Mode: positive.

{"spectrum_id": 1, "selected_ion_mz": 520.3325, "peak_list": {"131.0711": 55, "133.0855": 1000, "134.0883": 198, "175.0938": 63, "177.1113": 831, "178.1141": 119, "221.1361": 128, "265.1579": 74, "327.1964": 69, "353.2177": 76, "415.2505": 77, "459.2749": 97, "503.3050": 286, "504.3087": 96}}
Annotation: Likely undecaethylene glycol, OCCOCCOCCOCCOCCOCCOCCOCCOCCOCCOCCO (C22H46O12, [M+NH4]+). A better scan would help confirm this. Estimated probability 0.81. tR 228 s.
Assigned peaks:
  131.0711 C6H11O3+
  221.1361 C10H21O5+ from *CCOCCOCCOCCOCCO
  265.1579 C19H21O+
  415.2505 C18H39O10+ from *OCCOCCOCCOCCOCCOCCOCCOCCOCCO
  459.2749 C20H43O11+ from *OCCOCCOCCOCCOCCOCCOCCOCCOCCOCCO
  503.3050 C22H47O12+
Candidates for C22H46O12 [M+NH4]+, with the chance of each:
  undecaethylene glycol, OCCOCCOCCOCCOCCOCCOCCOCCOCCOCCOCCO, p=81%
  other, p=19%

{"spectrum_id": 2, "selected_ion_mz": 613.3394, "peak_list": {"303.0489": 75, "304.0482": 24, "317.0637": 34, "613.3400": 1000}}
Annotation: The ion is C26H54NaO14+. This ion alone may not settle the call. tR 244 s.

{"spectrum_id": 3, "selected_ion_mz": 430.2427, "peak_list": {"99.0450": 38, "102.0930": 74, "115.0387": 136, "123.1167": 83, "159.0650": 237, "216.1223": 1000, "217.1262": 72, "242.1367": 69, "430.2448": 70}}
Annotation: Likely COC(=O)CCC(=O)OCCN1C(C)(C)CC(OC(=O)CCC(=O)OC)CC1(C)C (C21H35NO8, [M+H]+). Likely class: Carboxylic acids and derivatives. Estimated probability 0.78. tR 246 s.
Assigned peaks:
  102.0930 C5H12NO+
  115.0387 C5H7O3+ from *C(=O)CCC(=O)OC
  123.1167 C9H15+
  159.0650 C7H11O4+ from *CCOC(=O)CCC(=O)OC
  216.1223 C10H18NO4+
  242.1367 C12H20NO4+
  430.2448 C21H36NO8+ (precursor)
Candidates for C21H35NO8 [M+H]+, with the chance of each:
  COC(=O)CCC(=O)OCCN1C(C)(C)CC(OC(=O)CCC(=O)OC)CC1(C)C, p=78%
  other, p=22%

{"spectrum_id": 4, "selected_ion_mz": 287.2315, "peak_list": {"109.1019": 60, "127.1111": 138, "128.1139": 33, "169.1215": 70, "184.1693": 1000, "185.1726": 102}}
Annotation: Likely carboxymethyl-dimethyl-[3-(octanoylamino)propyl]azanium, CCCCCCCC(=O)NCCC[N+](C)(C)CC(=O)[O-] (C15H30N2O3, [M+H]+). Estimated probability 0.82. tR 267 s.
Assigned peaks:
  109.1019 C8H13+
  127.1111 C8H15O+ from *C(=O)CCCCCCC
  169.1215 C10H17O2+
  184.1693 C11H22NO+ from *CCCNC(=O)CCCCCCC
Candidates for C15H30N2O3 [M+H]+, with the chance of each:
  carboxymethyl-dimethyl-[3-(octanoylamino)propyl]azanium, CCCCCCCC(=O)NCCC[N+](C)(C)CC(=O)[O-], p=82%
  other, p=18%

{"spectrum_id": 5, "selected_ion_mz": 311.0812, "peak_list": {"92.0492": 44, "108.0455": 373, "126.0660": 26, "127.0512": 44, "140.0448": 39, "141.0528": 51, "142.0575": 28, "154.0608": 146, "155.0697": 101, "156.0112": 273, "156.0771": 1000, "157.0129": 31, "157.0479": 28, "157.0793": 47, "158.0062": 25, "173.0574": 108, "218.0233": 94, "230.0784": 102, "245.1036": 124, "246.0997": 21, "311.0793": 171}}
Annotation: Likely Sulfadimethoxine, COc1cc(NS(=O)(=O)c2ccc(N)cc2)nc(OC)n1 (C12H14N4O4S, [M+H]+). Likely class: Benzene and substituted derivatives. Estimated probability 0.78. tR 285 s.
Assigned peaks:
  92.0492 C6H6N+ from *c1ccc(N)cc1
  108.0455 C6H6NO+
  127.0512 C5H7N2O2+
  154.0608 C6H8N3O2+ from *Nc1cc(OC)nc(OC)n1
  155.0697 C8H11O3+
  156.0112 C6H6NO2S+ from *S(=O)(=O)c1ccc(N)cc1
  156.0771 C6H10N3O2+ from *Nc1cc(OC)nc(OC)n1
  218.0233 C6H8N3O4S+ from *S(=O)(=O)Nc1cc(OC)nc(OC)n1
  245.1036 C12H13N4O2+
  311.0793 C12H15N4O4S+ (precursor)
Candidates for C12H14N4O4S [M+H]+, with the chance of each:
  Sulfadimethoxine, COc1cc(NS(=O)(=O)c2ccc(N)cc2)nc(OC)n1, p=78%
  sulphamoprine, COc1cc(OC)nc(NS(=O)(=O)c2ccc(N)cc2)n1, p=9%
  Sulfadoxine, COc1ncnc(NS(=O)(=O)c2ccc(N)cc2)c1OC, p=5%
  other, p=8%

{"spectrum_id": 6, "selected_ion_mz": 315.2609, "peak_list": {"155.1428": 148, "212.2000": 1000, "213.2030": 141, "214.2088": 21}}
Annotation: [M+H]+ of C17H34N2O3; best candidate, uncertain: 2-[3-(decanoylamino)propyl-dimethylazaniumyl]acetate, CCCCCCCCCC(=O)NCCC[N+](C)(C)CC(=O)[O-]. Estimated probability 0.54. tR 325 s.
Assigned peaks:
  155.1428 C10H19O+
  212.2000 C13H26NO+
Candidates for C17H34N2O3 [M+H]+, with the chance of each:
  2-[3-(decanoylamino)propyl-dimethylazaniumyl]acetate, CCCCCCCCCC(=O)NCCC[N+](C)(C)CC(=O)[O-], p=54%
  other, p=46%

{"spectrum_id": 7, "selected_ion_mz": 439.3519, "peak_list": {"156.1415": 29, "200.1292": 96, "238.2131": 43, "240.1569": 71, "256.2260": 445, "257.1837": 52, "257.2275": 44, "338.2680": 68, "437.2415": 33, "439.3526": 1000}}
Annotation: Ranked ion formulas (unconfirmed): C25H47N2O4+ (69% of fragment height). If right, neutral C25H46N2O4, [M+H]+. Under C25H47N2O4+: fragment formulas: 338.2680 C20H36NO3+, 257.1837 C13H25N2O3+, 256.2260 C15H30NO2+, 240.1569 C13H22NO3+, 200.1292 C10H18NO3+. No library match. tR 340 s.

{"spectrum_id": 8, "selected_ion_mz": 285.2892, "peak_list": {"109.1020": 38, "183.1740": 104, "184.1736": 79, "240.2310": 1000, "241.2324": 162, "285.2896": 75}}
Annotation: [M+H]+ of C17H36N2O; probably N-[3-(Dimethylamino)propyl]dodecanamide, CCCCCCCCCCCC(=O)NCCCN(C)C or a near isomer. Likely class: Fatty Acyls. Estimated probability 0.90. tR 376 s.
Assigned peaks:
  183.1740 C12H23O+
  240.2310 C15H30NO+
  285.2896 C17H37N2O+ (precursor)
Candidates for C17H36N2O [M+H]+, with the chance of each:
  N-[3-(Dimethylamino)propyl]dodecanamide, CCCCCCCCCCCC(=O)NCCCN(C)C, p=90%
  other, p=10%

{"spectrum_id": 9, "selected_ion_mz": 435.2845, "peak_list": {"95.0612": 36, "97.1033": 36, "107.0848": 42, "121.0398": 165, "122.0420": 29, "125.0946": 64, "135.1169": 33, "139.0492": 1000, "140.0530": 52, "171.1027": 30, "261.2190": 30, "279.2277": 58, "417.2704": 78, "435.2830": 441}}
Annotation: Ion C24H39N2O5+, likely [M+H]+ of C24H38N2O5; structure open. Estimated probability 0.83. tR 383 s.
Assigned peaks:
  107.0848 C8H11+
  121.0398 C6H5N2O+
  125.0946 C8H13O+
  139.0492 C6H7N2O2+
  279.2277 C13H31N2O4+
  417.2704 C24H37N2O4+
  435.2830 C24H39N2O5+ (precursor)
Candidates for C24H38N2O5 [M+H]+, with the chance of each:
  O=C(O)CCCCCCCCCCCCCCCCC(=O)Nc1ncccc1C(=O)O (in silico), p=11%
  other, p=89%

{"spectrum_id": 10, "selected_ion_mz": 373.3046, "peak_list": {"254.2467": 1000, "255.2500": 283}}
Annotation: [M+H]+ of C20H40N2O4; a weak lead is CCCCCCCCCCCCCC(=O)NCCN(CCO)CC(=O)O or something close to it. Likely class: Carboxylic acids and derivatives. Estimated probability 0.60. tR 410 s.
Assigned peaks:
  254.2467 C16H32NO+
Candidates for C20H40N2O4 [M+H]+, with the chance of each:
  CCCCCCCCCCCCCC(=O)NCCN(CCO)CC(=O)O, p=60%
  other, p=40%

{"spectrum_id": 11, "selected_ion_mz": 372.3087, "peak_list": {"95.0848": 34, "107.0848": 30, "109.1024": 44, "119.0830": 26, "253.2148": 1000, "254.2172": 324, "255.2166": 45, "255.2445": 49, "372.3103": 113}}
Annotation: Ion C21H42NO4+, likely [M]+ of C21H42NO4; structure open. A better scan would help confirm this. Estimated probability 0.71. tR 415 s.
Assigned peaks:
  109.1024 C8H13+
  253.2148 C16H29O2+
  372.3103 C21H42NO4+ (precursor)
Candidates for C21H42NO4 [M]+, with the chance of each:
  CCCCCCCCCCCC(CC(=O)OCC[N+](C)(C)C)OC(C)=O (in silico), p=10%
  other, p=90%

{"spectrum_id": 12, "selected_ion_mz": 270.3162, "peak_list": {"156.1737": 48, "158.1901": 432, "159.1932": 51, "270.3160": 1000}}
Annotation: Likely Dimethyldioctylammonium, CCCCCCCC[N+](C)(C)CCCCCCCC (C18H40N, [M]+). Likely class: Organonitrogen compounds. Estimated probability 0.83. tR 442 s.
Assigned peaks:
  156.1737 C10H22N+
  158.1901 C10H24N+
  270.3160 C18H40N+ (precursor)
Candidates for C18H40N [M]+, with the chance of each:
  Dimethyldioctylammonium, CCCCCCCC[N+](C)(C)CCCCCCCC, p=83%
  other, p=17%

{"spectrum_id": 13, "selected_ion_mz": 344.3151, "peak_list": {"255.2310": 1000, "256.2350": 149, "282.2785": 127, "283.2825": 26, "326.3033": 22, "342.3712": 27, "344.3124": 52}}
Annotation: Tentative composition C20H42NO3+. Estimated probability 0.74. tR 454 s.
Assigned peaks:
  255.2310 C16H31O2+
  282.2785 C18H36NO+
  344.3124 C20H42NO3+ (precursor)

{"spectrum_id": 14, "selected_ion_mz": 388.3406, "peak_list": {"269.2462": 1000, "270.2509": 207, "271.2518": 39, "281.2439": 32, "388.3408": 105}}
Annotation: Ion C22H46NO4+, likely [M]+ of C22H46NO4; structure open. Estimated probability 0.73. tR 459 s.
Assigned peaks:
  269.2462 C17H33O2+
  388.3408 C22H46NO4+ (precursor)
Candidates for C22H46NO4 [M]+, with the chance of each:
  CCCCCCCCCCCCCCC(=O)OCC[N+](C)(CCO)CCO (in silico), p=14%
  CCCCCCCCCCCCCC(=O)OCCC[N+](C)(CCO)CCO (in silico), p=3%
  other, p=83%

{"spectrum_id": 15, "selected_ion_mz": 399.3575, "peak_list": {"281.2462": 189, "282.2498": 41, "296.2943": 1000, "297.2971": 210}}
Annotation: [M+H]+ of C23H46N2O3; probably pendecamaine, CCCCCCCCCCCCCCCC(=O)NCCC[N+](C)(C)CC(=O)[O-] or a near isomer. Likely class: Carboxylic acids and derivatives. Estimated probability 0.81. tR 463 s.
Assigned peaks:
  281.2462 C18H33O2+
  296.2943 C19H38NO+
Candidates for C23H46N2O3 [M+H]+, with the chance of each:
  pendecamaine, CCCCCCCCCCCCCCCC(=O)NCCC[N+](C)(C)CC(=O)[O-], p=81%
  other, p=19%

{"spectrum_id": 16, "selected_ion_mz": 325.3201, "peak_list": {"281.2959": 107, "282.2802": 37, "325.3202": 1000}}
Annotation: The ion is C20H41N2O+. A better scan would help confirm this. Estimated probability 0.94. tR 468 s.
Assigned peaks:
  281.2959 C18H37N2+
  282.2802 C18H36NO+
  325.3202 C20H41N2O+ (precursor)
Candidates, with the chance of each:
  1-(2-pentadecyl-2,4-dihydroimidazol-3-yl)ethanol, CCCCCCCCCCCCCCCC1N=CCN1C(C)O as [M+H]+, p=16%
  2-(2-pentadecyl-4,5-dihydroimidazol-1-yl)ethanol, CCCCCCCCCCCCCCCC1=NCCN1CCO as [M+H]+, p=7%
  CCCCCCCCCCCCCCC1=NCC[N+]1(C)CCO as [M]+, p=6%
  other, p=71%

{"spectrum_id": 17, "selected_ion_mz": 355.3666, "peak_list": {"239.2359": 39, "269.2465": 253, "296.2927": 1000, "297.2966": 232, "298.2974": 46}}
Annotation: [M]+ of C22H47N2O; a weak lead is 3-(hexadecanoylamino)propyl-trimethylazanium, CCCCCCCCCCCCCCCC(=O)NCCC[N+](C)(C)C or something close to it. Likely class: Fatty Acyls. Estimated probability 0.51. tR 470 s.
Assigned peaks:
  296.2927 C19H38NO+
Candidates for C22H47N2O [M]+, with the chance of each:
  3-(hexadecanoylamino)propyl-trimethylazanium, CCCCCCCCCCCCCCCC(=O)NCCC[N+](C)(C)C, p=51%
  other, p=49%

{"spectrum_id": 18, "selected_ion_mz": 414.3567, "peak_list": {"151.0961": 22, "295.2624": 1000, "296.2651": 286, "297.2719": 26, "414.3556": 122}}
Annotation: Tentative composition C24H48NO4+. Estimated probability 0.78. tR 477 s.
Assigned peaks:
  295.2624 C19H35O2+
  414.3556 C24H48NO4+ (precursor)
Candidates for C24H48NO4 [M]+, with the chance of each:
  2-(3-acetyloxyheptadecanoyloxy)ethyl-trimethylazanium, CCCCCCCCCCCCCCC(CC(=O)OCC[N+](C)(C)C)OC(C)=O, p=12%
  other, p=88%

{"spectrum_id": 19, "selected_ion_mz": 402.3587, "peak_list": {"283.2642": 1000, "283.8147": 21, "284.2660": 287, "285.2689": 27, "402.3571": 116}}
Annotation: [M]+ of C23H48NO4; probably 2-hexadecanoyloxyethyl-bis(2-hydroxyethyl)-methylazanium, CCCCCCCCCCCCCCCC(=O)OCC[N+](C)(CCO)CCO or a near isomer. Estimated probability 0.70. tR 483 s.
Assigned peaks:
  283.2642 C18H35O2+
  402.3571 C23H48NO4+ (precursor)
Candidates, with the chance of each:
  2-hexadecanoyloxyethyl-bis(2-hydroxyethyl)-methylazanium, CCCCCCCCCCCCCCCC(=O)OCC[N+](C)(CCO)CCO as [M]+, p=70%
  2-[2-[2-(methylamino)ethoxy]ethoxy]ethyl hexadecanoate, CCCCCCCCCCCCCCCC(=O)OCCOCCOCCNC as [M+H]+, p=3%
  other, p=27%

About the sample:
Source given for the study: Homo sapiens
Mass spectrometer: maXis
Material: child mattress dust
Health: no asthma
Study: Mattress Dust
Repository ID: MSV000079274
